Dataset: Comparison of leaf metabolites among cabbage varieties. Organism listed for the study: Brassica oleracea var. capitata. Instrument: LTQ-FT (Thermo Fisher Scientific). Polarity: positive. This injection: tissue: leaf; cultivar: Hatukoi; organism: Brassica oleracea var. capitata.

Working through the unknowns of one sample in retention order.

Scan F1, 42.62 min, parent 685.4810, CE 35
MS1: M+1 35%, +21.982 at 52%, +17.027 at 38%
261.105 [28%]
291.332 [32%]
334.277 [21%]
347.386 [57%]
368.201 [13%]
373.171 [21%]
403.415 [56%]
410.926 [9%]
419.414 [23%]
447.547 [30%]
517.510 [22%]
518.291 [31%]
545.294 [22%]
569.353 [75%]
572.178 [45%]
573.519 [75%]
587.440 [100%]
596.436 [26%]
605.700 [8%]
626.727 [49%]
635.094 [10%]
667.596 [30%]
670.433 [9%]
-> Ion formula probably C38H70O8P+. This scan alone may not settle the call. Some main peaks are unassigned, so the spectrum may be mixed.

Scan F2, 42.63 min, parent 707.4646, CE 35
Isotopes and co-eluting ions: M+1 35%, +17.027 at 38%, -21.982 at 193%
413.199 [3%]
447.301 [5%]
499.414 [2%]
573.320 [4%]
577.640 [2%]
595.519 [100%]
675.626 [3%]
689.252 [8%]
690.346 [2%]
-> Ion formula probably C38H69NaO8P+. This ion alone may not settle the call. Some main peaks are unassigned, so the spectrum may be mixed.

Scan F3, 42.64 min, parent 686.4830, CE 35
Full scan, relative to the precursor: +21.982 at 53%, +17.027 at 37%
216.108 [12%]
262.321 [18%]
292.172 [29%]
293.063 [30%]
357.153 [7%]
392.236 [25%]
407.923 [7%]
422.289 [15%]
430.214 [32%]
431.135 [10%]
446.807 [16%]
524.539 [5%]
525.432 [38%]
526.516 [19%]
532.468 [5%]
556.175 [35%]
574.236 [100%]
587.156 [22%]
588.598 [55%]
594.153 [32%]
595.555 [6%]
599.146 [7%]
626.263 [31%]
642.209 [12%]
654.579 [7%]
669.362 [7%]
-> Ion formula probably C38H70O8P+. The selected precursor is its M+1 isotope peak.

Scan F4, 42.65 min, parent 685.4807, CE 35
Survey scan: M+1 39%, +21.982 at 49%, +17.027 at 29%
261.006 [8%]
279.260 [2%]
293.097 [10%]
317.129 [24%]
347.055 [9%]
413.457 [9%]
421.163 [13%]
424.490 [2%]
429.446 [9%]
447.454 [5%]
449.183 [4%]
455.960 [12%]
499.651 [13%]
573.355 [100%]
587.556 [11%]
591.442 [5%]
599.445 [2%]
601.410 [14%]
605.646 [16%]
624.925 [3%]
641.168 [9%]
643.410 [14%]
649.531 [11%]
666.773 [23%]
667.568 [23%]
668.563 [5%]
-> Ion formula probably C38H70O8P+. This scan alone may not settle the call. Some main peaks are unassigned, so the spectrum may be mixed.

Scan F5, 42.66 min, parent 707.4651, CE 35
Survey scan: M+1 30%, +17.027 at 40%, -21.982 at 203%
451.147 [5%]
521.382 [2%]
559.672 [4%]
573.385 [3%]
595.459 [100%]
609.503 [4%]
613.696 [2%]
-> Ion formula probably C38H69NaO8P+. This ion alone may not settle the call.

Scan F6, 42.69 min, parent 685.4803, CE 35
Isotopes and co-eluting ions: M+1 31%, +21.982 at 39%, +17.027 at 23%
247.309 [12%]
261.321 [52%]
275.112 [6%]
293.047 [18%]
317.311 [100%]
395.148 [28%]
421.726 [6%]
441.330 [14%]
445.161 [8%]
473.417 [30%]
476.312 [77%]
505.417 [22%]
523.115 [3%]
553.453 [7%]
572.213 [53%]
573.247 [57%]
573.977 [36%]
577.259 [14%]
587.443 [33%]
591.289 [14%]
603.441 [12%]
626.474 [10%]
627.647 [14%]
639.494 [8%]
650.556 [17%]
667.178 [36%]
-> Ion formula probably C38H70O8P+. This scan alone may not settle the call. Some main peaks are unassigned, so the spectrum may be mixed.

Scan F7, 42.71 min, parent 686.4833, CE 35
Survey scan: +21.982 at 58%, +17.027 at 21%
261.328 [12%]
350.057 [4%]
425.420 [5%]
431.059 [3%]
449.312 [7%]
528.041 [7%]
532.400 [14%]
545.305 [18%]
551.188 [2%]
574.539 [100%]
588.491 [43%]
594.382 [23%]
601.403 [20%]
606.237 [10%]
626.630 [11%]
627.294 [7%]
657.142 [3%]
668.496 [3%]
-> Ion formula probably C38H70O8P+. The selected precursor is its M+1 isotope peak.

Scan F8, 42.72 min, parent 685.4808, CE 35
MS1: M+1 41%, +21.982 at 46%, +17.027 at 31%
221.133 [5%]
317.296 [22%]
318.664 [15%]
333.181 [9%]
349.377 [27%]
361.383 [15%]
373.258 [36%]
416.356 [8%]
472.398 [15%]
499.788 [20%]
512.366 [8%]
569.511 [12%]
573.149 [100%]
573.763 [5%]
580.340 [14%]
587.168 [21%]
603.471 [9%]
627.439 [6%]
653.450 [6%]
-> Ion formula probably C38H70O8P+. This scan alone may not settle the call. Some main peaks are unassigned, so the spectrum may be mixed.

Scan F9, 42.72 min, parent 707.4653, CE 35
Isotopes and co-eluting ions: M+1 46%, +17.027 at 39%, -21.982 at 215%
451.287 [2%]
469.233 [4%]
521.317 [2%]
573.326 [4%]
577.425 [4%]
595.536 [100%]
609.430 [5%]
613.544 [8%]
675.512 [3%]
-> Ion formula probably C38H69NaO8P+. This ion alone may not settle the call. Some main peaks are unassigned, so the spectrum may be mixed.

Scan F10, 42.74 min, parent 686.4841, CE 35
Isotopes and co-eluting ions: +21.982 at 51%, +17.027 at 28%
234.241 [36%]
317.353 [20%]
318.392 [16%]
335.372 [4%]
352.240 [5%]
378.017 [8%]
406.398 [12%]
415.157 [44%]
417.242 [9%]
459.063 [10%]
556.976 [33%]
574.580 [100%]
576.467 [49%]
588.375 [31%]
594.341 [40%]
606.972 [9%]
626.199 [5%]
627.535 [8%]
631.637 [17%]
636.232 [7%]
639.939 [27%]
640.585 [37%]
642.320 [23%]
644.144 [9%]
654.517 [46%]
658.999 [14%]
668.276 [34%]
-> Ion formula probably C38H70O8P+. The selected precursor is its M+1 isotope peak.

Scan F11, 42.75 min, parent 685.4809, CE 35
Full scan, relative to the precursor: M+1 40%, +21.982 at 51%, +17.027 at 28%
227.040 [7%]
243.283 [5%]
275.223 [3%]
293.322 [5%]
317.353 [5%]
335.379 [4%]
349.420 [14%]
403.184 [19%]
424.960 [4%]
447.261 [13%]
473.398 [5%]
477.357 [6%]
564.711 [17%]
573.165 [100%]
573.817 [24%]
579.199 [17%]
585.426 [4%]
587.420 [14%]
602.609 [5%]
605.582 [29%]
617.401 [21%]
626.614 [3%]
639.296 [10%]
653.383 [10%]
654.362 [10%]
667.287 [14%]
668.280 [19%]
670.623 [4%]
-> Ion formula probably C38H70O8P+. This scan alone may not settle the call. Some main peaks are unassigned, so the spectrum may be mixed.

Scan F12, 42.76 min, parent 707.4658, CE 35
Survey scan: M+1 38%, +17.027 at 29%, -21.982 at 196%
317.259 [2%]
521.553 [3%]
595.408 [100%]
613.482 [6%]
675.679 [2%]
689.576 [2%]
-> Tentatively the lipid PA 35:3 (C38H69O8P, [M+Na]+). This ion alone may not settle the call. Estimated probability 0.68.
Peak assignments: m/z 613.482 C37H66NaO5+ (CH3O3P lost)

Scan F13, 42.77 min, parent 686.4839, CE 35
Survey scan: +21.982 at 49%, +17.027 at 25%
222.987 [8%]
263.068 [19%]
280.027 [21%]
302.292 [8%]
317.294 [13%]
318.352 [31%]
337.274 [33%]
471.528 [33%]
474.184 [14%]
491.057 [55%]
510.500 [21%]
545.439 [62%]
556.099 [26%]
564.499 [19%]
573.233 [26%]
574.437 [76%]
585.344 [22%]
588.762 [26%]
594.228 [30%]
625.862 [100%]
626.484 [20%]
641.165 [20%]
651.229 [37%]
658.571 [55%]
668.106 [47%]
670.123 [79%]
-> Ion formula probably C38H70O8P+. The selected precursor is its M+1 isotope peak.

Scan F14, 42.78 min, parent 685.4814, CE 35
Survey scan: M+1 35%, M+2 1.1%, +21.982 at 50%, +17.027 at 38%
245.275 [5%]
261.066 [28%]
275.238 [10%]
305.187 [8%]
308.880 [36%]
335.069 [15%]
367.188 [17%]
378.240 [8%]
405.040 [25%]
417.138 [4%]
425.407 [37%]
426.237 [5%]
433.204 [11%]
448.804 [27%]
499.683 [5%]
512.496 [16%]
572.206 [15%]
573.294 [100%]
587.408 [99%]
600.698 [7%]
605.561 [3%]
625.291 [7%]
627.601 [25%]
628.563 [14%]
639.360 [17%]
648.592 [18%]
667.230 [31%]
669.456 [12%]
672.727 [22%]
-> Ion formula probably C38H70O8P+. This scan alone may not settle the call. Some main peaks are unassigned, so the spectrum may be mixed.

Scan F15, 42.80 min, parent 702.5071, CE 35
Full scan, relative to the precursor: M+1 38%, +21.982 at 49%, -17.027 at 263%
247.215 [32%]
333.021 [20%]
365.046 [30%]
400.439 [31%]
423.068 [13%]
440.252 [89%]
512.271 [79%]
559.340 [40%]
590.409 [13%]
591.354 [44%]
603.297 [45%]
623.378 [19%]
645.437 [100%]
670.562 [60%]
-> Ion formula probably C38H73NO8P+. This ion alone may not settle the call.

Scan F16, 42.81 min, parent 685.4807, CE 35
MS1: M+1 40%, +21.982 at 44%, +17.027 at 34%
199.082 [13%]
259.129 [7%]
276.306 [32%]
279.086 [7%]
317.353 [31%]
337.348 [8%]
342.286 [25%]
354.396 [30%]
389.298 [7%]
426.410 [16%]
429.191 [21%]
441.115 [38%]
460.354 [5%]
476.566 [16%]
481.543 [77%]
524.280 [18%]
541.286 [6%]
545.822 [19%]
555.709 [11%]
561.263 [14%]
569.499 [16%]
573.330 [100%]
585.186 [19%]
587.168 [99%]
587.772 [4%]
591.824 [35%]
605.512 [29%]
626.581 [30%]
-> Ion formula probably C38H70O8P+. This scan alone may not settle the call. Some main peaks are unassigned, so the spectrum may be mixed.
